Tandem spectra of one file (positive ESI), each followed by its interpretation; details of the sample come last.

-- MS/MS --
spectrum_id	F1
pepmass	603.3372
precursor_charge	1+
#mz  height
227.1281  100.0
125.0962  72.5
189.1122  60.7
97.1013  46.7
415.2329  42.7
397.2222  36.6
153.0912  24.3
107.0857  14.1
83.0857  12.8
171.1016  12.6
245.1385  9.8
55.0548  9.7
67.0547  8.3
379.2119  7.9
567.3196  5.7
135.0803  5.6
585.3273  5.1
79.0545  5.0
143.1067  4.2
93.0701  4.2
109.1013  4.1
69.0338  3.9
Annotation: Ion formula probably C30H51O12+. It comes off at 4.9 min.
Peak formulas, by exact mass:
- 55.0548 = C4H7+
- 67.0547 = C5H7+
- 79.0545 = C6H7+
- 83.0857 = C6H11+
- 93.0701 = C7H9+
- 97.1013 = C7H13+
- 107.0857 = C8H11+
- 109.1013 = C8H13+
- 125.0962 = C8H13O+
- 135.0803 = C9H11O+
- 143.1067 = C8H15O2+
- 153.0912 = C9H13O2+
- 171.1016 = C9H15O3+
- 189.1122 = C9H17O4+
- 227.1281 = C12H19O4+
- 245.1385 = C12H21O5+
- 379.2119 = C21H31O6+
- 397.2222 = C21H33O7+
- 415.2329 = C21H35O8+
- 567.3196 = C30H47O10+ (2 H2O lost)
- 585.3273 = C30H49O11+ (H2O lost)

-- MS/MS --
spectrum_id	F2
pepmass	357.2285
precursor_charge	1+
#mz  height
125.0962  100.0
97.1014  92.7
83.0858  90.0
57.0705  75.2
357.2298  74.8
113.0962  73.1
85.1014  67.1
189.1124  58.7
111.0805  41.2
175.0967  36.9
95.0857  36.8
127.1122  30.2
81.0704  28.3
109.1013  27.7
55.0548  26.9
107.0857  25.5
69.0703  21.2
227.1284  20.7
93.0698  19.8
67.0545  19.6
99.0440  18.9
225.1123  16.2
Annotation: Low-mass fragments fit 127.1122 C8H15O+, 109.1013 C8H13+, 107.0857 C8H11+, 97.1014 C7H13+, 95.0857 C7H11+, 93.0698 C7H9+, 85.1014 C6H13+, 83.0858 C6H11+, 81.0704 C6H9+, 69.0703 C5H9+, 67.0545 C5H7+, 57.0705 C4H9+, 55.0548 C4H7+. Candidate ion formulas, none certain: C19H33O6+ (100% of fragment height); C20H29N4O2+ (89% of fragment height). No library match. It comes off at 4.9 min.

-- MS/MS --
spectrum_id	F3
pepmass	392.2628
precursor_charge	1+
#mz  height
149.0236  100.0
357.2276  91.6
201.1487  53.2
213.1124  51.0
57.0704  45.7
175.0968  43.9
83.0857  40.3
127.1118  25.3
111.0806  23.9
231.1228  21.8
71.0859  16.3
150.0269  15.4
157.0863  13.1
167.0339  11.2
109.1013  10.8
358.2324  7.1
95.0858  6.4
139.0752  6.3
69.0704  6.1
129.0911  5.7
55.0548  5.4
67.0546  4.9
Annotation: Ion formula probably C19H38NO7+. It comes off at 4.9 min.
Peak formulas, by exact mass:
- 55.0548 = C4H7+
- 57.0704 = C4H9+
- 67.0546 = C5H7+
- 69.0704 = C5H9+
- 71.0859 = C5H11+
- 83.0857 = C6H11+
- 95.0858 = C7H11+
- 109.1013 = C8H13+
- 111.0806 = C7H11O+
- 127.1118 = C8H15O+
- 129.0911 = C7H13O2+
- 139.0752 = C8H11O2+
- 149.0236 = C8H5O3+
- 157.0863 = C8H13O3+
- 167.0339 = C8H7O4+
- 175.0968 = C8H15O4+
- 201.1487 = C11H21O3+
- 213.1124 = C11H17O4+
- 231.1228 = C11H19O5+
- 357.2276 = C19H33O6+ (H2O + NH3 lost)

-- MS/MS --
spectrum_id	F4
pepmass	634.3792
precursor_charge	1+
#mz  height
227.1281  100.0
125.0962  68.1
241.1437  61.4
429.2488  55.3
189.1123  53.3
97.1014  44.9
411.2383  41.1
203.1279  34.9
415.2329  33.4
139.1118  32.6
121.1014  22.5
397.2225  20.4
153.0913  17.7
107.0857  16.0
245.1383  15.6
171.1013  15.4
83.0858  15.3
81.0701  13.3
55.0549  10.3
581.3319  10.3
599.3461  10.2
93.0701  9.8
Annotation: Ion formula probably C31H56NO12+. It comes off at 4.9 min.
Peak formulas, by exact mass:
- 55.0549 = C4H7+
- 81.0701 = C6H9+
- 83.0858 = C6H11+
- 93.0701 = C7H9+
- 97.1014 = C7H13+
- 107.0857 = C8H11+
- 121.1014 = C9H13+
- 125.0962 = C8H13O+
- 139.1118 = C9H15O+
- 153.0913 = C9H13O2+
- 171.1013 = C9H15O3+
- 189.1123 = C9H17O4+
- 203.1279 = C10H19O4+
- 227.1281 = C12H19O4+
- 241.1437 = C13H21O4+
- 245.1383 = C12H21O5+
- 397.2225 = C21H33O7+
- 411.2383 = C22H35O7+
- 415.2329 = C21H35O8+
- 429.2488 = C22H37O8+
- 581.3319 = C31H49O10+ (2 H2O + NH3 lost)
- 599.3461 = C31H51O11+ (H2O + NH3 lost)

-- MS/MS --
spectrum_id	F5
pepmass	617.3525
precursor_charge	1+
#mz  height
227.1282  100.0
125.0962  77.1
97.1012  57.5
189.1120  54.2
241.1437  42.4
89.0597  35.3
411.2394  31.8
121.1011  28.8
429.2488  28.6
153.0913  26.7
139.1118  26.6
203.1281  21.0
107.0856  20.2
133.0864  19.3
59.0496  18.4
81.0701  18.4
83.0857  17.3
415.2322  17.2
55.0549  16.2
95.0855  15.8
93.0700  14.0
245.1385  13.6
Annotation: Ion formula probably C31H53O12+. It comes off at 4.9 min.
Peak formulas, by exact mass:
- 55.0549 = C4H7+
- 59.0496 = C3H7O+
- 81.0701 = C6H9+
- 83.0857 = C6H11+
- 89.0597 = C4H9O2+
- 93.0700 = C7H9+
- 95.0855 = C7H11+
- 97.1012 = C7H13+
- 107.0856 = C8H11+
- 121.1011 = C9H13+
- 125.0962 = C8H13O+
- 133.0864 = C6H13O3+
- 139.1118 = C9H15O+
- 153.0913 = C9H13O2+
- 189.1120 = C9H17O4+
- 203.1281 = C10H19O4+
- 227.1282 = C12H19O4+
- 241.1437 = C13H21O4+
- 245.1385 = C12H21O5+
- 411.2394 = C22H35O7+
- 415.2322 = C21H35O8+
- 429.2488 = C22H37O8+

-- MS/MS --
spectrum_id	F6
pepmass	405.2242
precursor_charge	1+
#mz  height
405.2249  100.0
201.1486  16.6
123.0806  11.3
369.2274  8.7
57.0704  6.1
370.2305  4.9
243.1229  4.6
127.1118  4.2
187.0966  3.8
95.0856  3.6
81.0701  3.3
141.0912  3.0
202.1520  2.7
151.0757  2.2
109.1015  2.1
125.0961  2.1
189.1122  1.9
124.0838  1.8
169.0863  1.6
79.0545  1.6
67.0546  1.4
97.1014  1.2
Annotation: Ion formula probably C21H34NaO6+. This ion alone may not settle the call. (p = 0.70). It comes off at 5.0 min.
Peak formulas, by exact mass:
- 57.0704 = C4H9+
- 67.0546 = C5H7+
- 79.0545 = C6H7+
- 81.0701 = C6H9+
- 95.0856 = C7H11+
- 97.1014 = C7H13+
- 109.1015 = C8H13+
- 123.0806 = C8H11O+
- 125.0961 = C8H13O+
- 127.1118 = C8H15O+
- 141.0912 = C8H13O2+
- 151.0757 = C9H11O2+
- 169.0863 = C9H13O3+
- 187.0966 = C9H15O4+
- 189.1122 = C9H17O4+
- 201.1486 = C11H21O3+
- 243.1229 = C12H19O5+
- 369.2274 = C20H33O6+ (CHNa lost)
- 405.2249 = precursor

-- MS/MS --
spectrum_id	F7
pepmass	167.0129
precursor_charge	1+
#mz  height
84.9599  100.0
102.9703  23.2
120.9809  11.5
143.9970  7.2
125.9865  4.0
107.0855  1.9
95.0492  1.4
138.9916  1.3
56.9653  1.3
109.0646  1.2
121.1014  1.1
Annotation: Likely inorganic or metal-containing ion. (p = 0.80). It comes off at 5.0 min.

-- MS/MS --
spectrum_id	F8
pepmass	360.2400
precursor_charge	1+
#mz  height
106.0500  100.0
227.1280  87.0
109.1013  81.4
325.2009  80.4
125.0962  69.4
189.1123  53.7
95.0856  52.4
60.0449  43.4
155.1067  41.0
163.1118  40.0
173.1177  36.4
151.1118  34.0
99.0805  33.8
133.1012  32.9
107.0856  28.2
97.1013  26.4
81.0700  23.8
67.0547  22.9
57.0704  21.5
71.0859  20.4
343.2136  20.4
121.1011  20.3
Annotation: C18H34NO6+; most likely C18H33NO6 as [M+H]+. No structure assigned. (p = 0.88). It comes off at 5.0 min.
Peak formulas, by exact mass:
- 57.0704 = C4H9+
- 60.0449 = C2H6NO+
- 67.0547 = C5H7+
- 71.0859 = C5H11+
- 81.0700 = C6H9+
- 95.0856 = C7H11+
- 97.1013 = C7H13+
- 99.0805 = C6H11O+
- 106.0500 = C3H8NO3+
- 107.0856 = C8H11+
- 109.1013 = C8H13+
- 121.1011 = C9H13+
- 125.0962 = C8H13O+
- 133.1012 = C10H13+
- 151.1118 = C10H15O+
- 155.1067 = C9H15O2+
- 163.1118 = C11H15O+
- 173.1177 = C9H17O3+
- 189.1123 = C9H17O4+
- 227.1280 = C12H19O4+
- 325.2009 = C18H29O5+ (H2O + NH3 lost)
- 343.2136 = C18H31O6+ (NH3 lost)
Ranked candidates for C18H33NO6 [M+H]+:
- O=C(O)CCCCCCCCCCCCCC(=O)NC(CO)C(=O)O (in silico), p=0.13
- not listed, p=0.87

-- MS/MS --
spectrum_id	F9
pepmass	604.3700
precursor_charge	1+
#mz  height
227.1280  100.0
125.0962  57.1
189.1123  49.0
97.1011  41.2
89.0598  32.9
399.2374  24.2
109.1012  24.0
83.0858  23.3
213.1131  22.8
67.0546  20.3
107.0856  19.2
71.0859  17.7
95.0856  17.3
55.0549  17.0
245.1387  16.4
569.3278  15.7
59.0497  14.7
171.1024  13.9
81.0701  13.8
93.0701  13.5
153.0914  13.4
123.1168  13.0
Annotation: Ion formula probably C30H54NO11+. It comes off at 5.0 min.
Peak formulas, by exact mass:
- 55.0549 = C4H7+
- 59.0497 = C3H7O+
- 67.0546 = C5H7+
- 71.0859 = C5H11+
- 81.0701 = C6H9+
- 83.0858 = C6H11+
- 89.0598 = C4H9O2+
- 93.0701 = C7H9+
- 95.0856 = C7H11+
- 97.1011 = C7H13+
- 107.0856 = C8H11+
- 109.1012 = C8H13+
- 123.1168 = C9H15+
- 125.0962 = C8H13O+
- 153.0914 = C9H13O2+
- 171.1024 = C9H15O3+
- 189.1123 = C9H17O4+
- 213.1131 = C11H17O4+
- 227.1280 = C12H19O4+
- 245.1387 = C12H21O5+
- 399.2374 = C21H35O7+

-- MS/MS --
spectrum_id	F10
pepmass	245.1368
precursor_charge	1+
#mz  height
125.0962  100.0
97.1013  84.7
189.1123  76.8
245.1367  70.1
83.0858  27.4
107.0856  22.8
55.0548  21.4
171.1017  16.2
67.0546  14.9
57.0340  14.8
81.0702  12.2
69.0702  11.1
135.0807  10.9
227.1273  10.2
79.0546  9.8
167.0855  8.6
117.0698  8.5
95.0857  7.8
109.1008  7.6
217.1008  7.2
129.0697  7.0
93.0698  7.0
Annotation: Losses from the precursor: H2O to 227.1273. Low-mass fragments fit 129.0697 C10H9+, 125.0962 C8H13O+, 117.0698 C9H9+, 109.1008 C8H13+, 107.0856 C8H11+, 97.1013 C7H13+, 95.0857 C7H11+, 93.0698 C7H9+, 83.0858 C6H11+, 81.0702 C6H9+, 79.0546 C6H7+, 69.0702 C5H9+, 67.0546 C5H7+, 55.0548 C4H7+. Candidate ion formulas, none certain: C10H22NaO5+ (90% of fragment height). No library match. It comes off at 5.0 min.

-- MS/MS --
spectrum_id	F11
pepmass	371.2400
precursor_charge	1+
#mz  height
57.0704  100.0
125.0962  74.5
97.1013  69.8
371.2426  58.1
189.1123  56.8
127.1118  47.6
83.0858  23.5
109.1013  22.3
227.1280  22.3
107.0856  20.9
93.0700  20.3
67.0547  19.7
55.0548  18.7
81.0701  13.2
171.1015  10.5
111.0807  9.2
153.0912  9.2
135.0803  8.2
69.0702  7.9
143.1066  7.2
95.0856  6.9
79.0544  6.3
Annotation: Ion formula probably C20H35O6+. (p = 0.88). It comes off at 5.0 min.
Peak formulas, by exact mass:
- 55.0548 = C4H7+
- 57.0704 = C4H9+
- 67.0547 = C5H7+
- 69.0702 = C5H9+
- 79.0544 = C6H7+
- 81.0701 = C6H9+
- 83.0858 = C6H11+
- 93.0700 = C7H9+
- 95.0856 = C7H11+
- 97.1013 = C7H13+
- 107.0856 = C8H11+
- 109.1013 = C8H13+
- 111.0807 = C7H11O+
- 125.0962 = C8H13O+
- 127.1118 = C8H15O+
- 135.0803 = C9H11O+
- 143.1066 = C8H15O2+
- 153.0912 = C9H13O2+
- 171.1015 = C9H15O3+
- 189.1123 = C9H17O4+
- 227.1280 = C12H19O4+
- 371.2426 = precursor

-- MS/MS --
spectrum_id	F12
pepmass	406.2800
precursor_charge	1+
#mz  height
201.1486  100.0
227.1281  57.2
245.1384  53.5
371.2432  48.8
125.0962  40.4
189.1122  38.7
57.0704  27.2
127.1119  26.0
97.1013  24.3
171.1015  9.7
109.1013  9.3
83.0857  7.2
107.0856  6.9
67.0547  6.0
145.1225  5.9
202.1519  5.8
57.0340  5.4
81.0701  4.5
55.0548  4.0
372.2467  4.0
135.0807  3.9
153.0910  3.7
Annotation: Ion formula probably C20H40NO7+. It comes off at 5.0 min.
Peak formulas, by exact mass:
- 55.0548 = C4H7+
- 57.0340 = C3H5O+
- 57.0704 = C4H9+
- 67.0547 = C5H7+
- 81.0701 = C6H9+
- 83.0857 = C6H11+
- 97.1013 = C7H13+
- 107.0856 = C8H11+
- 109.1013 = C8H13+
- 125.0962 = C8H13O+
- 127.1119 = C8H15O+
- 145.1225 = C8H17O2+
- 171.1015 = C9H15O3+
- 189.1122 = C9H17O4+
- 201.1486 = C11H21O3+
- 245.1384 = C12H21O5+
- 371.2432 = C20H35O6+ (H2O + NH3 lost)

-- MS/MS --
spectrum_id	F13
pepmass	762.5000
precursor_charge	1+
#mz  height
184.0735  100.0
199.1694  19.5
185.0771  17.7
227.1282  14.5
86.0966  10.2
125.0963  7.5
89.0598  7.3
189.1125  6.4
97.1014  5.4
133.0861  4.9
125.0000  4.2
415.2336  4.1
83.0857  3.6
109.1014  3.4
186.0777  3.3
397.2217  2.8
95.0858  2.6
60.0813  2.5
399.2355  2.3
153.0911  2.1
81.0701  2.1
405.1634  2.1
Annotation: Low-mass fragments fit 125.0963 C8H13O+, 97.1014 C7H13+, 89.0598 C4H9O2+, 86.0966 C5H12N+. No confident formula. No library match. It comes off at 5.0 min.

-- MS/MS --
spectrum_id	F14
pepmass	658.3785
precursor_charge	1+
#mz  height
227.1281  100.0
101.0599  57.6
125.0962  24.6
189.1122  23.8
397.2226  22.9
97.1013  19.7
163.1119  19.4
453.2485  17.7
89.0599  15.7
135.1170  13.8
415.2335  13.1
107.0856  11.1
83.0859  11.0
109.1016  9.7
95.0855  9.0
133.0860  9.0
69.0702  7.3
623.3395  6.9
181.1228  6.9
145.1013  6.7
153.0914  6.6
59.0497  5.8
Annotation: Candidate ion formulas, none certain: C33H56NO12+ (97% of fragment height). Top candidate: [M+NH4]+ of C33H52O12. Assuming C33H56NO12+: assigned ions: 453.2485 C24H37O8+, 415.2335 C21H35O8+, 397.2226 C21H33O7+, 227.1281 C12H19O4+, 189.1122 C9H17O4+, 181.1228 C11H17O2+, 163.1119 C11H15O+, 153.0914 C9H13O2+, 145.1013 C11H13+, 135.1170 C10H15+, 133.0860 C6H13O3+, 125.0962 C8H13O+, 109.1016 C8H13+, 107.0856 C8H11+, 101.0599 C5H9O2+, 97.1013 C7H13+, 95.0855 C7H11+, 89.0599 C4H9O2+, 83.0859 C6H11+, 69.0702 C5H9+, 59.0497 C3H7O+. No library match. It comes off at 5.0 min.

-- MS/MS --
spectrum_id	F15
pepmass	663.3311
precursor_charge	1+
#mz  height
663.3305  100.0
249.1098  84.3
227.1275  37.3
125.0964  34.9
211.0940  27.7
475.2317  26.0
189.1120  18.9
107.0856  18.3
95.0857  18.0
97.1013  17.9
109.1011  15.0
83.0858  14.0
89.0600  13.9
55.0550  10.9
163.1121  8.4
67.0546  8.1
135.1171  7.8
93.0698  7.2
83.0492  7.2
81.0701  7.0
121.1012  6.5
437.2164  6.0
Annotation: Low-mass fragments fit 163.1121 C11H15O+, 135.1171 C10H15+, 125.0964 C8H13O+, 121.1012 C9H13+, 109.1011 C8H13+, 107.0856 C8H11+, 97.1013 C7H13+, 95.0857 C7H11+, 93.0698 C7H9+, 89.0600 C4H9O2+, 83.0858 C6H11+, 83.0492 C5H7O+, 81.0701 C6H9+, 67.0546 C5H7+, 55.0550 C4H7+. No confident formula. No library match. It comes off at 5.0 min.

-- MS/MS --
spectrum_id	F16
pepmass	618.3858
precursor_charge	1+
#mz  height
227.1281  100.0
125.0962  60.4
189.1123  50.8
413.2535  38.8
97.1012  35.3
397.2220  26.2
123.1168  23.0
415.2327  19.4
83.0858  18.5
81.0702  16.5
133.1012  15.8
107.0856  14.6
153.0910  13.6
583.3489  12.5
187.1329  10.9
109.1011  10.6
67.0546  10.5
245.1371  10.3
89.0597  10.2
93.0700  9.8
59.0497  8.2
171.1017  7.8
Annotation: Ion formula probably C31H56NO11+. It comes off at 5.1 min.
Peak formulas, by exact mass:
- 59.0497 = C3H7O+
- 67.0546 = C5H7+
- 81.0702 = C6H9+
- 83.0858 = C6H11+
- 89.0597 = C4H9O2+
- 93.0700 = C7H9+
- 97.1012 = C7H13+
- 107.0856 = C8H11+
- 109.1011 = C8H13+
- 123.1168 = C9H15+
- 125.0962 = C8H13O+
- 133.1012 = C10H13+
- 153.0910 = C9H13O2+
- 171.1017 = C9H15O3+
- 187.1329 = C10H19O3+
- 189.1123 = C9H17O4+
- 227.1281 = C12H19O4+
- 397.2220 = C21H33O7+
- 413.2535 = C22H37O7+
- 415.2327 = C21H35O8+
- 583.3489 = C31H51O10+ (H2O + NH3 lost)

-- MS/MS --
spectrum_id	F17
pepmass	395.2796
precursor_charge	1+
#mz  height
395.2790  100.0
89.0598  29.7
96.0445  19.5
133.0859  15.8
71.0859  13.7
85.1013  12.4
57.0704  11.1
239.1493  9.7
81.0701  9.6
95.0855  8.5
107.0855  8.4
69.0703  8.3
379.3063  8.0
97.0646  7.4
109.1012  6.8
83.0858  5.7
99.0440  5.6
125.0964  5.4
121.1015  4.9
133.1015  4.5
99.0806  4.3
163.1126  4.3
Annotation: The ion is C23H39O5+. A better scan would help confirm this. (p = 0.96). It comes off at 5.1 min.
Peak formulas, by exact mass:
- 57.0704 = C4H9+
- 69.0703 = C5H9+
- 71.0859 = C5H11+
- 81.0701 = C6H9+
- 83.0858 = C6H11+
- 85.1013 = C6H13+
- 95.0855 = C7H11+
- 97.0646 = C6H9O+
- 99.0440 = C5H7O2+
- 99.0806 = C6H11O+
- 107.0855 = C8H11+
- 109.1012 = C8H13+
- 121.1015 = C9H13+
- 125.0964 = C8H13O+
- 133.1015 = C10H13+
- 163.1126 = C11H15O+
- 395.2790 = precursor

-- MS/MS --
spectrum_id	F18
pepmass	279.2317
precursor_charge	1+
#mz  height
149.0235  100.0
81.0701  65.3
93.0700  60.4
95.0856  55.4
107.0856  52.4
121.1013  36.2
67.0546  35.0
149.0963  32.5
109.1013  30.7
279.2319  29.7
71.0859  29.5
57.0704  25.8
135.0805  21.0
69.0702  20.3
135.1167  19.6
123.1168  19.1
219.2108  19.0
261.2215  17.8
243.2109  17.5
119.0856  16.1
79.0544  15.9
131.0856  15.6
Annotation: The ion is C18H31O2+. (p = 1.00). It comes off at 5.1 min.
Peak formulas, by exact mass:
- 57.0704 = C4H9+
- 67.0546 = C5H7+
- 69.0702 = C5H9+
- 71.0859 = C5H11+
- 79.0544 = C6H7+
- 81.0701 = C6H9+
- 93.0700 = C7H9+
- 95.0856 = C7H11+
- 107.0856 = C8H11+
- 109.1013 = C8H13+
- 119.0856 = C9H11+
- 121.1013 = C9H13+
- 123.1168 = C9H15+
- 131.0856 = C10H11+
- 135.0805 = C9H11O+
- 135.1167 = C10H15+
- 149.0963 = C10H13O+
- 219.2108 = C16H27+ (C2H4O2 lost)
- 243.2109 = C18H27+ (2 H2O lost)
- 261.2215 = C18H29O+ (H2O lost)
- 279.2319 = precursor

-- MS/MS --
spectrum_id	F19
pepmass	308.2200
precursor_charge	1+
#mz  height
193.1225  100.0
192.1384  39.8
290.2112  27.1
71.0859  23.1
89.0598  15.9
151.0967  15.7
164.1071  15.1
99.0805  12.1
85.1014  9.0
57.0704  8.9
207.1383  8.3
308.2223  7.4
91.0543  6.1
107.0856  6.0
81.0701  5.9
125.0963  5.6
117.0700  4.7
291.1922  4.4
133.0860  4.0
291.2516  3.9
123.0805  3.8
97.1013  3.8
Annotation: C18H30NO3+; most likely C18H29NO3 as [M+H]+. No structure assigned. (p = 0.87). It comes off at 5.1 min.
Peak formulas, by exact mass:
- 57.0704 = C4H9+
- 71.0859 = C5H11+
- 81.0701 = C6H9+
- 85.1014 = C6H13+
- 91.0543 = C7H7+
- 99.0805 = C6H11O+
- 107.0856 = C8H11+
- 117.0700 = C9H9+
- 125.0963 = C8H13O+
- 164.1071 = C10H14NO+
- 192.1384 = C12H18NO+
- 193.1225 = C12H17O2+
- 207.1383 = C13H19O2+
- 290.2112 = C18H28NO2+ (H2O lost)
- 308.2223 = precursor

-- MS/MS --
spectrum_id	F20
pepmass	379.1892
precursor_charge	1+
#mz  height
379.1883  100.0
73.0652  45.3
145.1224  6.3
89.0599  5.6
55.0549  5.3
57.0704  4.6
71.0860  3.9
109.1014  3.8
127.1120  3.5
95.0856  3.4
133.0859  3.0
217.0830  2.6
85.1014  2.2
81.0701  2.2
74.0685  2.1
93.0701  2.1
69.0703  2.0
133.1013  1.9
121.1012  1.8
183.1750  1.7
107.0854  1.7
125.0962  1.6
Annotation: Ion formula probably C22H28NaO4+. A better scan would help confirm this. (p = 0.57). It comes off at 5.1 min.
Peak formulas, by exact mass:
- 55.0549 = C4H7+
- 57.0704 = C4H9+
- 69.0703 = C5H9+
- 71.0860 = C5H11+
- 73.0652 = C4H9O+
- 81.0701 = C6H9+
- 85.1014 = C6H13+
- 93.0701 = C7H9+
- 95.0856 = C7H11+
- 109.1014 = C8H13+
- 121.1012 = C9H13+
- 127.1120 = C8H15O+
- 133.1013 = C10H13+
- 145.1224 = C8H17O2+
- 217.0830 = C11H14NaO3+
- 379.1883 = precursor

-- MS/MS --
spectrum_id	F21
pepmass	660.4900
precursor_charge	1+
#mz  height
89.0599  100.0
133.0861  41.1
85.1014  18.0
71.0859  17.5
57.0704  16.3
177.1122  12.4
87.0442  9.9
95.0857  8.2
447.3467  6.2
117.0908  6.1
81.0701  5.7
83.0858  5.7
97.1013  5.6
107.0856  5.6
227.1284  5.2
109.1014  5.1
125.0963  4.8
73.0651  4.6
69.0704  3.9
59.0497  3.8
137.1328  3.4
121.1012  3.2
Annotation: Tentatively CCCCCCCCCCOCCOCCOCCOCCOCCOCCOCCOCCOCCOCCOCCO or a related isomer (C32H66O12, [M+NH4]+). (p = 0.59). It comes off at 5.2 min.
Peak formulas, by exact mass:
- 57.0704 = C4H9+
- 71.0859 = C5H11+
- 73.0651 = C4H9O+
- 81.0701 = C6H9+
- 83.0858 = C6H11+
- 85.1014 = C6H13+
- 87.0442 = C4H7O2+
- 89.0599 = C4H9O2+
- 95.0857 = C7H11+
- 97.1013 = C7H13+
- 107.0856 = C8H11+
- 109.1014 = C8H13+
- 117.0908 = C6H13O2+
- 125.0963 = C8H13O+
- 133.0861 = C6H13O3+
- 177.1122 = C8H17O4+
- 227.1284 = C12H19O4+
Ranked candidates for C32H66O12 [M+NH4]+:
- CCCCCCCCCCOCCOCCOCCOCCOCCOCCOCCOCCOCCOCCOCCO, p=0.59
- not listed, p=0.41

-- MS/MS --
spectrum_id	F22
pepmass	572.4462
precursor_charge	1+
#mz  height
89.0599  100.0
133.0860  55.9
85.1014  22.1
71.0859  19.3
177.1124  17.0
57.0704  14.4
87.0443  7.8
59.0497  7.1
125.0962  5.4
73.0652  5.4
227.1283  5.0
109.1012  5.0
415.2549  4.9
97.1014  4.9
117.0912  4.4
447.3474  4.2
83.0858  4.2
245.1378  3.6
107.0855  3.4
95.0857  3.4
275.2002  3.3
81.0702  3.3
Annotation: Low-mass fragments fit 89.0599 C4H9O2+, 87.0443 C4H7O2+, 85.1014 C6H13+, 73.0652 C4H9O+, 71.0859 C5H11+, 59.0497 C3H7O+, 57.0704 C4H9+. No confident formula. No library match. It comes off at 5.2 min.

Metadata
Source: Homo sapiens
MS platform: Q Exactive
Extract: ethanol-water (9:1)
Clinical group: healthy
Material: arm skin
Method: C18 positive ESI, Q Exactive
Project: Amerindians UrbanizationGradient
Keywords: feces, urine, skin, urban
Accession: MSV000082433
